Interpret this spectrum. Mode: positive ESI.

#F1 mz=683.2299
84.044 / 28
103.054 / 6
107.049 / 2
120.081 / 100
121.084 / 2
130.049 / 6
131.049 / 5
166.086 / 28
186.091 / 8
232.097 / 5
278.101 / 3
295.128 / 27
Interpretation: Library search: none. Ranked ion formulas (unconfirmed): C30H39N2O16+, score 0.72. Assuming C30H39N2O16+: peaks explained: 295.128 C14H19N2O5+, 232.097 C13H14NO3+, 186.091 C12H12NO+, 166.086 C9H12NO2+, 131.049 C9H7O+, 130.049 C5H8NO3+, 120.081 C8H10N+, 103.054 C8H7+, 84.044 C4H6NO+. CE 27.5.

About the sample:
Organism listed for the study: Glycine max
Mass spectrometer: Q Exactive
Dataset: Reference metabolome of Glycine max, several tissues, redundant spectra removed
